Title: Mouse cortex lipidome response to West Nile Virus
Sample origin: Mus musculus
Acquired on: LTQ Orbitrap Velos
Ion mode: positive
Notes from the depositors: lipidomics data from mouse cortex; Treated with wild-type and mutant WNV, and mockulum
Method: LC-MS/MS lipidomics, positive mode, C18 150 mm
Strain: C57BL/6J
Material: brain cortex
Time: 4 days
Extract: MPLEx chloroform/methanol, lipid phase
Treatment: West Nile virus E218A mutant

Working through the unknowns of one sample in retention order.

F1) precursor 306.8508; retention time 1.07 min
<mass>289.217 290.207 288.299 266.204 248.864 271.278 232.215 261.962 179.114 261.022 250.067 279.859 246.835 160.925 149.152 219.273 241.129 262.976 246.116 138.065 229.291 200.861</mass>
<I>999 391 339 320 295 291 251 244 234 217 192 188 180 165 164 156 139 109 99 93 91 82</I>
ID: Likely inorganic or metal-containing ion. This scan alone may not settle the call. Confidence 0.78.

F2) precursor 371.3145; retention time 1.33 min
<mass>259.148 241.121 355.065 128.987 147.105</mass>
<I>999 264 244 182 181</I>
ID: Composition C22H43O4+; not identified further. This scan alone may not settle the call. Some main peaks are unassigned, so the spectrum may be mixed.

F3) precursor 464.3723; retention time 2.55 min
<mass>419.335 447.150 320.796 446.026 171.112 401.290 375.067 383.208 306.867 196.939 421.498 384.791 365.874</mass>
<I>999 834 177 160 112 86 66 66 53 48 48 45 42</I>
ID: Ion formula probably C28H50NO4+. This scan alone may not settle the call. Some main peaks are unassigned, so the spectrum may be mixed.

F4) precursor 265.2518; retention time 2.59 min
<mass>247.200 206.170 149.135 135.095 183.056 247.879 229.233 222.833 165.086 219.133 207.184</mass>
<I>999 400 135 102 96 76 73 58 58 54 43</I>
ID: Composition C18H33O+; not identified further. This scan alone may not settle the call. Some main peaks are unassigned, so the spectrum may be mixed.

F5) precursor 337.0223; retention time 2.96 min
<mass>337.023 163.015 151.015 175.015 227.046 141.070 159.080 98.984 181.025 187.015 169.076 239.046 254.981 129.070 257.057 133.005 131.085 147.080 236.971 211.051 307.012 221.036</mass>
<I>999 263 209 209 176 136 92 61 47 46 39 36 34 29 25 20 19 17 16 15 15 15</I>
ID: Likely calcium adduct ion: CaC13H13O8+. Confidence 0.56.

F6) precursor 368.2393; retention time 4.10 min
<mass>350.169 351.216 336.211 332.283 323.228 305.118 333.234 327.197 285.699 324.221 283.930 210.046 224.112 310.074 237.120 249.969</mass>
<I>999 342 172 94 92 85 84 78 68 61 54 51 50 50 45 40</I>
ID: Ion formula probably C18H35NNaO5+. This ion alone may not settle the call.

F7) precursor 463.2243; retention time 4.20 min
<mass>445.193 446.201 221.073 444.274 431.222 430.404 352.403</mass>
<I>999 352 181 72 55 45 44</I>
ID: Ranked ion formulas (unconfirmed): C26H37Cl2N2O+ (60% of fragment height). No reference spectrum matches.

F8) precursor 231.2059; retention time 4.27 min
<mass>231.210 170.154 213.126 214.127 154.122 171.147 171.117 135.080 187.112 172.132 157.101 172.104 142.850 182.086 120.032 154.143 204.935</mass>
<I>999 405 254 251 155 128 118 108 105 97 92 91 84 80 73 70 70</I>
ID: Ion formula probably C12H27N2O2+. This scan alone may not settle the call.

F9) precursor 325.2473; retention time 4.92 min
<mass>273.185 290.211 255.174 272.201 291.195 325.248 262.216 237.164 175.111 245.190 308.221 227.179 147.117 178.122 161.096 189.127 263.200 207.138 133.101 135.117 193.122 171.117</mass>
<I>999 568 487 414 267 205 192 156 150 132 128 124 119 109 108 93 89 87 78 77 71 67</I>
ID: Mass differences fit NH3 to 308.221, H2O + NH3 to 290.211. Ranked ion formulas (unconfirmed): C18H33N2O3+ (66% of fragment height). Top candidate: [M+H]+ of C18H32N2O3. If C18H33N2O3+: fragment formulas: 308.221 C18H30NO3+, 290.211 C18H28NO2+, 272.201 C18H26NO+, 263.200 C17H27O2+, 262.216 C17H28NO+, 245.190 C17H25O+, 227.179 C17H23+, 207.138 C13H19O2+, 193.122 C12H17O2+, 178.122 C11H16NO+, 175.111 C12H15O+, 171.117 C13H15+, 161.096 C11H13O+, 147.117 C11H15+, 135.117 C10H15+, 133.101 C10H13+. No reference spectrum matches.

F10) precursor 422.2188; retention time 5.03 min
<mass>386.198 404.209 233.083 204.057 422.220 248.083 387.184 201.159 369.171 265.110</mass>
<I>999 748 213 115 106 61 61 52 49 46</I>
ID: Mass differences fit H2O to 404.209, 2 H2O to 386.198. Ranked ion formulas (unconfirmed): C19H36NO7S+ (87% of fragment height). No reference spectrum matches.

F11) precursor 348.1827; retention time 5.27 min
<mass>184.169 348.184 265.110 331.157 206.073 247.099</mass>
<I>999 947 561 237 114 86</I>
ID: Ion formula probably C19H27ClN3O+. Confidence 0.80.
Peak formulas, by exact mass: 348.184 = C19H27ClN3O+ precursor; 331.157 = C19H24ClN2O+; 265.110 = C14H18ClN2O+; 247.099 = C14H16ClN2+; 206.073 = C12H13ClN+; 184.169 = C11H22NO+

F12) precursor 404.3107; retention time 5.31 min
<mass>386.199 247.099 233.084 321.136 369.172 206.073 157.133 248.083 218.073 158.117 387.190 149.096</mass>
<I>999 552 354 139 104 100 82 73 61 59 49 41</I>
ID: Fragments with one fitting formula: 158.117 C8H16NO2+, 157.133 C8H17N2O+. No formula scored well. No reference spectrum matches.

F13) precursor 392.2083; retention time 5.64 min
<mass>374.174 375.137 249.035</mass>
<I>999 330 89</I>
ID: Composition C21H31ClN3O2+; not identified further. This scan alone may not settle the call. Confidence 0.91.
Peak formulas, by exact mass: 374.174 = C21H27ClN2O2+•

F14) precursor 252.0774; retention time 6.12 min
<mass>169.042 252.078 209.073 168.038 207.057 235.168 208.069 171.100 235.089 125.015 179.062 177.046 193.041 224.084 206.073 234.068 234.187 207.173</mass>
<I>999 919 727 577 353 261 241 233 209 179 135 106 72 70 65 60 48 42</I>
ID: Ion formula probably C13H15ClNO2+. This scan alone may not settle the call. Confidence 0.86.
Peak formulas, by exact mass: 252.078 = C13H15ClNO2+ precursor; 234.068 = C13H13ClNO+; 224.084 = C12H15ClNO+; 209.073 = C12H14ClO+; 207.057 = C12H12ClO+; 206.073 = C12H13ClN+; 193.041 = C11H10ClO+; 179.062 = C11H12Cl+; 177.046 = C11H10Cl+; 169.042 = C9H10ClO+; 125.015 = C7H6Cl+

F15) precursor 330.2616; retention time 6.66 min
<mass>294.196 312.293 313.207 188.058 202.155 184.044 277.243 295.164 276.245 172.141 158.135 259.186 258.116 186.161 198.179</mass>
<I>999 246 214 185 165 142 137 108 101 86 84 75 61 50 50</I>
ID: Composition C18H36NO4+; not identified further. This scan alone may not settle the call. Some main peaks are unassigned, so the spectrum may be mixed.

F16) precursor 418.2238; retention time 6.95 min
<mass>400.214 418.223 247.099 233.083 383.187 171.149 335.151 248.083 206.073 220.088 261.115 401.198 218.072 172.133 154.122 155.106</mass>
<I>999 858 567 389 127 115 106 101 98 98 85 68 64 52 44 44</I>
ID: Ion C23H33ClN3O2+, likely [M+H]+ of C23H32ClN3O2; structure open. Confidence 0.72.
Peak formulas, by exact mass: 418.223 = C23H33ClN3O2+ precursor; 401.198 = C23H30ClN2O2+; 400.214 = C23H31ClN3O+; 383.187 = C23H28ClN2O+; 335.151 = C18H24ClN2O2+; 261.115 = C15H18ClN2+; 248.083 = C14H15ClNO+; 247.099 = C14H16ClN2+; 233.083 = C13H14ClN2+; 220.088 = C13H15ClN+; 218.072 = C13H13ClN+; 206.073 = C12H13ClN+; 172.133 = C9H18NO2+; 171.149 = C9H19N2O+; 155.106 = C9H15O2+; 154.122 = C9H16NO+

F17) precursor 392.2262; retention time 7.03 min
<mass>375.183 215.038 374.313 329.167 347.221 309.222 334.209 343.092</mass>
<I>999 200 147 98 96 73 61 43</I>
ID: Composition C18H34NO8+; not identified further. This scan alone may not settle the call. Some main peaks are unassigned, so the spectrum may be mixed.

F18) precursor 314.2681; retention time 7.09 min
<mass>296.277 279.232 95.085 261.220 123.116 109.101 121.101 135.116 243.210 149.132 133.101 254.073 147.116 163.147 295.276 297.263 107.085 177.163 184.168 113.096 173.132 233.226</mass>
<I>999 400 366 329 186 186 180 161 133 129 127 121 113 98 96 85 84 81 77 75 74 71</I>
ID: Composition C18H36NO3+; not identified further. Confidence 1.00.
Peak formulas, by exact mass: 279.232 = C18H31O2+; 261.220 = C18H29O+; 243.210 = C18H27+; 233.226 = C17H29+; 184.168 = C11H22NO+; 163.147 = C12H19+; 149.132 = C11H17+; 147.116 = C11H15+; 135.116 = C10H15+; 133.101 = C10H13+; 123.116 = C9H15+; 121.101 = C9H13+; 113.096 = C7H13O+; 109.101 = C8H13+; 107.085 = C8H11+; 95.085 = C7H11+

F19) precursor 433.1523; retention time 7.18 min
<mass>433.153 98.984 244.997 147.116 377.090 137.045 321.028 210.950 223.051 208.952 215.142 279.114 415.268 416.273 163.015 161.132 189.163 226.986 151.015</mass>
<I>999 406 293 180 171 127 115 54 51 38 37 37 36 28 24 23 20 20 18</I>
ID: Mass differences fit C4H8 to 377.090. Fragments with one fitting formula: 161.132 C12H17+, 147.116 C11H15+, 137.045 C5H5N4O+. No formula scored well. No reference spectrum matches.

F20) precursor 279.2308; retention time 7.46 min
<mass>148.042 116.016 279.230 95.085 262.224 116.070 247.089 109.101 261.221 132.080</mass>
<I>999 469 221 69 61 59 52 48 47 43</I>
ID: Composition C18H31O2+; not identified further. This scan alone may not settle the call.

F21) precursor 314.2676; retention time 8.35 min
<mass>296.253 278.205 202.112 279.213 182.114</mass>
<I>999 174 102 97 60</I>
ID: Ion formula probably C18H36NO3+.

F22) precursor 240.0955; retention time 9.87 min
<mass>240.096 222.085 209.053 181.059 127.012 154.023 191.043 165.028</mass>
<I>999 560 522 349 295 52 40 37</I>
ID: Ion formula probably C13H17ClNO+. The selected precursor is its M+2 isotope peak.
